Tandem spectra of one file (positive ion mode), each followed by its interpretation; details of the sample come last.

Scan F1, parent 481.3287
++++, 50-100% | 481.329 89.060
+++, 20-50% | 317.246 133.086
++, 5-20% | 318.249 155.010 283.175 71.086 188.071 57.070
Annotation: Ion C29H46NaO4+, likely [M+Na]+ of C29H46O4; structure open. This scan alone may not settle the call. Estimated probability 0.72. RT 360 s.
Assigned peaks: 57.070: C4H9+; 71.086: C5H11+; 317.246: C19H34NaO2+; 481.329: C29H46NaO4+ precursor

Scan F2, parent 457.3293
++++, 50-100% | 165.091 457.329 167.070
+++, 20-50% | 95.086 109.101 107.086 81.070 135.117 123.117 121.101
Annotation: Fragments with one fitting formula: 165.091 C10H13O2+, 135.117 C10H15+, 123.117 C9H15+, 109.101 C8H13+, 107.086 C8H11+, 95.086 C7H11+, 81.070 C6H9+. Candidate ion formulas, none certain: C27H46NaO4+ 0.15. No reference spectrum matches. RT 358 s.

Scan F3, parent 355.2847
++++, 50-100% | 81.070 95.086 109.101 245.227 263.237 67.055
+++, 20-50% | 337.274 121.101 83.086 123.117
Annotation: Ion C21H39O4+, likely [M+H]+ of C21H38O4; structure open. Estimated probability 0.97. RT 365 s.
Assigned peaks: 67.055: C5H7+; 81.070: C6H9+; 83.086: C6H11+; 95.086: C7H11+; 109.101: C8H13+; 123.117: C9H15+; 245.227: C18H29+; 263.237: C18H31O+ (loss of C3H8O3); 337.274: C21H37O3+ (loss of H2O)

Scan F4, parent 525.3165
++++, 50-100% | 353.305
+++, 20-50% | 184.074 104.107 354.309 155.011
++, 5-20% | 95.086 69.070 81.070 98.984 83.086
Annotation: Fragments with one fitting formula: 104.107 C5H14NO+, 95.086 C7H11+, 83.086 C6H11+, 81.070 C6H9+, 69.070 C5H9+. Often a marker: 104.107 (choline); isomers are possible. Formula: undetermined. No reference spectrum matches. RT 356 s.

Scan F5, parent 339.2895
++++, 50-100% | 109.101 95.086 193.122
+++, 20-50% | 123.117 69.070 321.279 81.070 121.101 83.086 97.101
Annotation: Ion C21H39O3+, likely [M+H]+ of C21H38O3; structure open. Estimated probability 0.72. RT 358 s.
Assigned peaks: 69.070: C5H9+; 81.070: C6H9+; 83.086: C6H11+; 95.086: C7H11+; 97.101: C7H13+; 109.101: C8H13+; 123.117: C9H15+; 321.279: C21H37O2+ (loss of H2O)

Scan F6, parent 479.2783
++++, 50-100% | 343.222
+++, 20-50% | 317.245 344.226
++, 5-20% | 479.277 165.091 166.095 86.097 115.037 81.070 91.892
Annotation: Fragments with one fitting formula: 165.091 C10H13O2+, 86.097 C5H12N+, 81.070 C6H9+. Formula: undetermined. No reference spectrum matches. RT 357 s.

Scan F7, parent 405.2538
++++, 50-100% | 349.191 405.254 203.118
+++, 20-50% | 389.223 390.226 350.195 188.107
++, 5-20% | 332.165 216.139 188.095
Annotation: Ion formula probably C26H33N2O2+. Estimated probability 0.64. RT 360 s.
Assigned peaks: 188.107: C12H14NO+; 203.118: C12H15N2O+; 216.139: C14H18NO+; 332.165: C22H22NO2+ (loss of C4H11N); 349.191: C22H25N2O2+ (loss of C4H8); 389.223: C25H29N2O2+ (loss of CH4); 405.254: C26H33N2O2+ precursor
Structure candidates for C26H32N2O2 [M+H]+, most likely first: CCOc1ccc2c(c1)C(C)=CC(C)(C)N2c1cc(O)cc2c1NC(C)(C)C=C2C: 0.17; something else: 0.83

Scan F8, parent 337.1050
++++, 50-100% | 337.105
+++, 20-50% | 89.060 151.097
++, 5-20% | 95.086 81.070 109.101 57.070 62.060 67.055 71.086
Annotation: Ion formula probably C18H18NaO5+. Estimated probability 0.51. RT 361 s.
Assigned peaks: 57.070: C4H9+; 67.055: C5H7+; 71.086: C5H11+; 81.070: C6H9+; 95.086: C7H11+; 109.101: C8H13+; 337.105: C18H18NaO5+ precursor

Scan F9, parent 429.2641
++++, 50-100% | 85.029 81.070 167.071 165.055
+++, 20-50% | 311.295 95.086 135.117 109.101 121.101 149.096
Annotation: Ion formula probably C26H37O5+. This spectrum alone may not be enough to confirm it. Estimated probability 0.63. RT 363 s.
Assigned peaks: 81.070: C6H9+; 85.029: C4H5O2+; 95.086: C7H11+; 109.101: C8H13+; 135.117: C10H15+; 149.096: C10H13O+; 165.055: C9H9O3+; 167.071: C9H11O3+

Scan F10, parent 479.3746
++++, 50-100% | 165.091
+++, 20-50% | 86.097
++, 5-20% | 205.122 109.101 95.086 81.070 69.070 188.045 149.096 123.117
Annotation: Fragments with one fitting formula: 149.096 C10H13O+, 123.117 C9H15+, 109.101 C8H13+, 95.086 C7H11+, 86.097 C5H12N+, 81.070 C6H9+, 69.070 C5H9+. Often a marker: 86.097 (leucine or isoleucine immonium); isomers are possible. Formula: undetermined. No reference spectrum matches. RT 355 s.

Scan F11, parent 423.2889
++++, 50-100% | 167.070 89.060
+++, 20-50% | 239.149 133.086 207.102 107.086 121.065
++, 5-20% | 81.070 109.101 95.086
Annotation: Ion formula probably C28H39O3+. Estimated probability 0.59. RT 360 s.
Assigned peaks: 81.070: C6H9+; 95.086: C7H11+; 107.086: C8H11+; 109.101: C8H13+; 121.065: C8H9O+; 167.070: C9H11O3+; 207.102: C12H15O3+

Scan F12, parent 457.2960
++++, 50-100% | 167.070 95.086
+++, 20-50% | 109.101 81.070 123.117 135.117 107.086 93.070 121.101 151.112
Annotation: Ion formula probably C28H41O5+. Estimated probability 0.78. RT 355 s.
Assigned peaks: 81.070: C6H9+; 93.070: C7H9+; 95.086: C7H11+; 107.086: C8H11+; 109.101: C8H13+; 123.117: C9H15+; 135.117: C10H15+; 151.112: C10H15O+; 167.070: C9H11O3+

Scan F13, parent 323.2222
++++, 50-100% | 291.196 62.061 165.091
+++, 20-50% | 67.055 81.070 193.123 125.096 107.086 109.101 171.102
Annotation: A weak lead: FA 18:4;O2 methyl ester, C19H30O4, [M+H]+. Estimated probability 0.51. RT 359 s.
Assigned peaks: 67.055: C5H7+; 81.070: C6H9+; 107.086: C8H11+; 109.101: C8H13+; 125.096: C8H13O+; 165.091: C10H13O2+; 171.102: C9H15O3+; 193.123: C12H17O2+; 291.196: C18H27O3+ (loss of CH4O)

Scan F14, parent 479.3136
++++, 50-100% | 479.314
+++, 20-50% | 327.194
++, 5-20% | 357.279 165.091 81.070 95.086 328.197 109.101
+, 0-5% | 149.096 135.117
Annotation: Ion formula probably C29H44NaO4+. Estimated probability 0.52. RT 365 s.
Assigned peaks: 81.070: C6H9+; 95.086: C7H11+; 109.101: C8H13+; 135.117: C10H15+; 149.096: C10H13O+; 165.091: C10H13O2+; 327.194: C19H28NaO3+; 357.279: C24H37O2+; 479.314: C29H44NaO4+ precursor

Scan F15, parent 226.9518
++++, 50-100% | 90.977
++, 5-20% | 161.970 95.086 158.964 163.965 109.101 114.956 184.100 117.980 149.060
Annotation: Likely inorganic or metal-containing ion. This scan alone may not settle the call. Estimated probability 0.78. RT 356 s.

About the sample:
Species: Mus musculus
MS platform: Q Exactive
Material: feces
Method: C18 positive mode DDA Q Exactive
Project: Maternal Infant Mouse Antibiotics
Keywords: antibiotics, milk
